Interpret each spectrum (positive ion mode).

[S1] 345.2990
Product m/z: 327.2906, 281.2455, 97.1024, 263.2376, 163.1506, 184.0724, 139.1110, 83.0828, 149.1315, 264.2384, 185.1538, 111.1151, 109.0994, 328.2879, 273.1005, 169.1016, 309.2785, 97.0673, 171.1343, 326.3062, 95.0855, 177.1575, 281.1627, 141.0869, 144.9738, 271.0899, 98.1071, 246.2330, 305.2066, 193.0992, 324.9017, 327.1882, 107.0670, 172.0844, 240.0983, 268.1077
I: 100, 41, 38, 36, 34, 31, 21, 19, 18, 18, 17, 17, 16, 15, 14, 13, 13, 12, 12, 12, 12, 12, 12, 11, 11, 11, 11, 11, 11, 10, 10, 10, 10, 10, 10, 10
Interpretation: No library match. No formula scored well. Fragments with one fitting formula: 139.1110 C9H15O+, 95.0855 C7H11+. Eluted at 436 s.

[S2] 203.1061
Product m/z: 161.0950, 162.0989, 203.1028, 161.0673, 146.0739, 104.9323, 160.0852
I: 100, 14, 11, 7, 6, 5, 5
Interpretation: Likely formula C13H16O3 ([M+H-H2O]+, ion C13H15O2+). A better scan would help confirm this. Estimated probability 0.82. Eluted at 447 s.
Peaks:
  161.0950 C11H13O+ (C2H2O lost)
Candidates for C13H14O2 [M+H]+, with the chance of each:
  CC(=O)c1ccc2c(c1)C=CC(C)(C)O2 0.17
  octadecanoyl-[ACP], C=C(C)C1Cc2cc(C(C)=O)ccc2O1 0.04
  something else 0.79

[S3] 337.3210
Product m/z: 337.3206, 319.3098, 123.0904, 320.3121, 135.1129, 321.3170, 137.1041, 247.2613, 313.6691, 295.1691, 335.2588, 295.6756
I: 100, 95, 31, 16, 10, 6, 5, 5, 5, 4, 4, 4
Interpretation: Likely formula C21H40N2O ([M+H]+, ion C21H41N2O+). Estimated probability 0.71. Eluted at 458 s.
Peaks:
  123.0904 C7H11N2+
  319.3098 C21H39N2+ (H2O lost)
  337.3206 C21H41N2O+ (precursor)

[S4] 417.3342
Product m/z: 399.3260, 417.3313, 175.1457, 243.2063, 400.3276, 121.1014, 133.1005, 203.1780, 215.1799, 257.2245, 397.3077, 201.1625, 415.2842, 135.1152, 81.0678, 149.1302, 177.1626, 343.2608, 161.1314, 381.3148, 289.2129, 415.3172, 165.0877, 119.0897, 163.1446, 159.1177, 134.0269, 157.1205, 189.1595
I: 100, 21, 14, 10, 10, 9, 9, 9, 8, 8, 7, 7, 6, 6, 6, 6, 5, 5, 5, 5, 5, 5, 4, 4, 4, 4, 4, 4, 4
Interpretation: Composition C27H45O3+; not identified further. A better scan would help confirm this. Eluted at 463 s.

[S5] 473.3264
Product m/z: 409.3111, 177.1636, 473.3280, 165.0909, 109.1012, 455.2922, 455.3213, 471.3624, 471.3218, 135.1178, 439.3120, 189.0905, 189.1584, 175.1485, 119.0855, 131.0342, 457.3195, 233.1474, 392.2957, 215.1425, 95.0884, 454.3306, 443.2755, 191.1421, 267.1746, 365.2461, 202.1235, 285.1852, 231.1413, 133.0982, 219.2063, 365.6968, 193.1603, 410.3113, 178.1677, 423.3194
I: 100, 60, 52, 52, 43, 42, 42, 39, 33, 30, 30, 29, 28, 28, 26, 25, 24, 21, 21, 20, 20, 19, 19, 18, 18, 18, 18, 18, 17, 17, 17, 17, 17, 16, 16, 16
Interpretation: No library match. No formula scored well. Losses from the precursor: CH2O2 + H2O to 409.3111. Fragments with one fitting formula: 165.0909 C10H13O2+, 119.0855 C9H11+, 109.1012 C8H13+. Eluted at 463 s.

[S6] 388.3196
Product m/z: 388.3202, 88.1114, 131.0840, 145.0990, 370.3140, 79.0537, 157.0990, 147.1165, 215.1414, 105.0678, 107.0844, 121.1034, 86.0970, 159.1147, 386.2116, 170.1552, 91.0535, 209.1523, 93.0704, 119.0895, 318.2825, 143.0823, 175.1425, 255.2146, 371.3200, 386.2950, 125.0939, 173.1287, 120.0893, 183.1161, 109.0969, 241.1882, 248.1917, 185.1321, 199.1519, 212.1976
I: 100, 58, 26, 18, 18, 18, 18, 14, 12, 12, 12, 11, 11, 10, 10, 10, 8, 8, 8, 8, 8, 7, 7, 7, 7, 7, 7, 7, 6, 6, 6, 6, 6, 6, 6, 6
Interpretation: Composition C25H42NO2+; not identified further. Eluted at 467 s.

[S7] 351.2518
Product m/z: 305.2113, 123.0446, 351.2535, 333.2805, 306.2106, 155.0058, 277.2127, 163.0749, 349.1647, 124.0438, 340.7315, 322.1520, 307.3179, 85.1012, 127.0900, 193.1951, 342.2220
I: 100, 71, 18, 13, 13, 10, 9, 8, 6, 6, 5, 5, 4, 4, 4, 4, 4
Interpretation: Likely formula C21H34O4 ([M+H]+, ion C21H35O4+). Eluted at 483 s.

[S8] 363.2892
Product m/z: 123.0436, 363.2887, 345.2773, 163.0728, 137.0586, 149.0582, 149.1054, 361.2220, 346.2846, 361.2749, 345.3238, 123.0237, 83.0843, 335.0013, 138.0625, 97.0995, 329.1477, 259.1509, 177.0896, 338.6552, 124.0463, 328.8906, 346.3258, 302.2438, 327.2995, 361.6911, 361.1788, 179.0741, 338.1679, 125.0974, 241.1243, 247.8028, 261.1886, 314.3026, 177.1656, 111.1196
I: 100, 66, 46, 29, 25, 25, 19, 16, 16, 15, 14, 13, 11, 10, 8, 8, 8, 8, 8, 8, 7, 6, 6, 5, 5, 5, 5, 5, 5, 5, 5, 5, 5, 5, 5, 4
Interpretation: Likely formula C23H38O3 ([M+H]+, ion C23H39O3+). Estimated probability 0.79. Eluted at 485 s.
Peaks:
  83.0843 C6H11+
  123.0436 C7H7O2+
  137.0586 C8H9O2+
  149.0582 C9H9O2+
  177.0896 C11H13O2+
  345.2773 C23H37O2+ (H2O lost)
  346.2846 C23H38O2+•
  363.2887 C23H39O3+ (precursor)
Candidates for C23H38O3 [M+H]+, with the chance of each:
  2-[(Z,2R)-2-hydroxyheptadec-8-enyl]benzene-1,4-diol, CCCCCCCCC=CCCCCCC(O)Cc1cc(O)ccc1O 0.07
  Hansfordiol E, CC(O)CCCCCCC=CCCCCCCCc1cc(O)cc(O)c1 0.06
  5-[(Z,11S)-11-hydroxyheptadec-8-enyl]benzene-1,3-diol, CCCCCCC(O)CC=CCCCCCCCc1cc(O)cc(O)c1 0.04
  something else 0.83

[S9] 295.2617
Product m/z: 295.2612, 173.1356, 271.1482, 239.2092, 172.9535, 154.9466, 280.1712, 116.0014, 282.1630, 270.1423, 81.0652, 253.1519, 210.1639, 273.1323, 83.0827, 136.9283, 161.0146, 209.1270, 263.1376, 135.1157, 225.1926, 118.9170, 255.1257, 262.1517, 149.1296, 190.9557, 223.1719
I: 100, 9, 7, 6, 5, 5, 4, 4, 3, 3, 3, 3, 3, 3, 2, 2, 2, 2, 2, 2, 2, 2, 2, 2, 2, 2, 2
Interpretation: Best ion formula, uncertain: C19H35O2+. A better scan would help confirm this. Eluted at 501 s.

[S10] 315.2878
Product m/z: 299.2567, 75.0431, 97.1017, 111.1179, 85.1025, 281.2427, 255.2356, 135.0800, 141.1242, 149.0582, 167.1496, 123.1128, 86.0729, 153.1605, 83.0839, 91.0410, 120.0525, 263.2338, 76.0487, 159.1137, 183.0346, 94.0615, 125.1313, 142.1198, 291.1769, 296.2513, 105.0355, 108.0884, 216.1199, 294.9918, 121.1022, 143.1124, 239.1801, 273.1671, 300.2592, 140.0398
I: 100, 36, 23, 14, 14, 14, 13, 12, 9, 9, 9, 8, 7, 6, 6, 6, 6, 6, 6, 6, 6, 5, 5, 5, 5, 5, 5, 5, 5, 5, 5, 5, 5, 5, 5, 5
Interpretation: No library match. Tentative formulas, best first: C19H39O3+ (score 0.43, explains 36%). Fragments with one fitting formula: 125.1313 C9H17+, 75.0431 C3H7O2+. Eluted at 506 s.

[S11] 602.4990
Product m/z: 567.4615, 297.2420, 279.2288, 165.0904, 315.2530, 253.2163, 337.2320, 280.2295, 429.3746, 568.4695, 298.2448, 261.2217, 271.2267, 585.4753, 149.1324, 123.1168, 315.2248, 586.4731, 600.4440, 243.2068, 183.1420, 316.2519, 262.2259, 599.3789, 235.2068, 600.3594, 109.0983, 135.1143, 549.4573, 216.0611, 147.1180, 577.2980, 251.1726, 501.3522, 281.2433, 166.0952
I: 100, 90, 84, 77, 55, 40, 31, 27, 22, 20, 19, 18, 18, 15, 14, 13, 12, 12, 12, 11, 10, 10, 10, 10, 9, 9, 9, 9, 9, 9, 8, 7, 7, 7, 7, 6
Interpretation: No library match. No formula scored well. Losses from the precursor: H2O + NH3 to 567.4615. Fragments with one fitting formula: 149.1324 C11H17+, 123.1168 C9H15+. Eluted at 510 s.

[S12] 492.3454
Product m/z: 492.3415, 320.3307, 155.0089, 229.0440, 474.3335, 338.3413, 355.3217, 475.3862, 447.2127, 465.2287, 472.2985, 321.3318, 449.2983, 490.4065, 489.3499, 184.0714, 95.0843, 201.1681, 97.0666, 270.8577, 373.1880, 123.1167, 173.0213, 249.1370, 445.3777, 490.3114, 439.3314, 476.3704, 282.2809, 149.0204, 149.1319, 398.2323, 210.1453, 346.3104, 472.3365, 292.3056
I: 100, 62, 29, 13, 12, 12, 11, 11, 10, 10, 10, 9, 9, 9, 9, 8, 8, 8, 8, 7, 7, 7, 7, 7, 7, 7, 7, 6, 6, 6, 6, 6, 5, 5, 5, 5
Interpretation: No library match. Tentative formulas, best first: C25H51NO6P+ (score 0.35, explains 42%). Losses from the precursor: H2O to 474.3335. Fragments with one fitting formula: 149.1319 C11H17+, 123.1167 C9H15+, 95.0843 C7H11+. Eluted at 512 s.

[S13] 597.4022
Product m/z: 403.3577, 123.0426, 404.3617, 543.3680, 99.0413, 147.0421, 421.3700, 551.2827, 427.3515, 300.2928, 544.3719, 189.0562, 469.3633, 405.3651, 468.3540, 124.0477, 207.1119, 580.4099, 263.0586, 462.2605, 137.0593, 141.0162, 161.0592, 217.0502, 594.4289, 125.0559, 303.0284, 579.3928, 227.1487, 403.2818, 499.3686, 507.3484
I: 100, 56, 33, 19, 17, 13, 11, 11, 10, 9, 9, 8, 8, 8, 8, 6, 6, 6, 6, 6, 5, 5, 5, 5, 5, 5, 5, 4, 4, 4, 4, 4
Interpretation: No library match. No formula scored well. Losses from the precursor: 3 H2O to 543.3680, C6H8O6 to 421.3700. Eluted at 516 s.

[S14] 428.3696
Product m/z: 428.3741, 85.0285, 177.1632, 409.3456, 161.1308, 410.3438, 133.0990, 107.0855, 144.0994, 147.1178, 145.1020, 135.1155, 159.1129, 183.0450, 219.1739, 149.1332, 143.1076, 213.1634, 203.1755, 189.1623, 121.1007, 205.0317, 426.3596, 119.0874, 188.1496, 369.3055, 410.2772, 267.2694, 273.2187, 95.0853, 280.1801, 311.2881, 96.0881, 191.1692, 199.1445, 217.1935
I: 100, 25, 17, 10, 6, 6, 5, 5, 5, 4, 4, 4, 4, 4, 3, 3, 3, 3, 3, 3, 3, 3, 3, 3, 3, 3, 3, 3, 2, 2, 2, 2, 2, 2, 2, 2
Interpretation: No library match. No formula scored well. Fragments with one fitting formula: 135.1155 C10H15+, 121.1007 C9H13+, 107.0855 C8H11+, 95.0853 C7H11+, 85.0285 C4H5O2+. Eluted at 517 s.

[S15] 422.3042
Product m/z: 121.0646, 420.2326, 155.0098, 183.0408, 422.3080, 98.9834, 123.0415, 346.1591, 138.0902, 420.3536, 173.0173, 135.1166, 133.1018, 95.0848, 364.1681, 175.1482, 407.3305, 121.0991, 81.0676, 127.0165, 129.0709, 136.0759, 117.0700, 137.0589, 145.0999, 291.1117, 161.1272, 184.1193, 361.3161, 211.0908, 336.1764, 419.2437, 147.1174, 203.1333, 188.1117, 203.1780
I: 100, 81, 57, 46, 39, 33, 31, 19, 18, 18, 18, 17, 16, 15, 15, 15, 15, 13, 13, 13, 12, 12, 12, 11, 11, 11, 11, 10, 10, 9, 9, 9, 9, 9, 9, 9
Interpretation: Best ion formula, uncertain: C28H40NO2+. Much of the strong signal is not assigned to this ion. Eluted at 519 s.

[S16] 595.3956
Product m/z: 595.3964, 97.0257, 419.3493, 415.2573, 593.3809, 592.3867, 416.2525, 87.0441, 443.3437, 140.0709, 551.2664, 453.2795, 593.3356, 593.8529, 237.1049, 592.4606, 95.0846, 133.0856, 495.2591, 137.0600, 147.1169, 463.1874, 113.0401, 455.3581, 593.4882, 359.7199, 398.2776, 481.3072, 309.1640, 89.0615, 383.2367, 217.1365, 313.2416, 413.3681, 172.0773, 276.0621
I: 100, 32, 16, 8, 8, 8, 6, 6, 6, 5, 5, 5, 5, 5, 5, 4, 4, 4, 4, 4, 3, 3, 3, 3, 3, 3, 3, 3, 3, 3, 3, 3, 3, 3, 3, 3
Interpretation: Best ion formula, uncertain: C35H56NaO6+. Eluted at 526 s.

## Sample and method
Species: Mus musculus
Mass spectrometer: maXis
Study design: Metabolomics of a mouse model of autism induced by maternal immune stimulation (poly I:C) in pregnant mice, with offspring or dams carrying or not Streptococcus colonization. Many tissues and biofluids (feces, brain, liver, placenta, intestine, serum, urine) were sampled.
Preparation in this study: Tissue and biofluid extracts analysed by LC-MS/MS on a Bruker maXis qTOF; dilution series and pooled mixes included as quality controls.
Treatment: saline, Streptococcus
Material: feces
Title: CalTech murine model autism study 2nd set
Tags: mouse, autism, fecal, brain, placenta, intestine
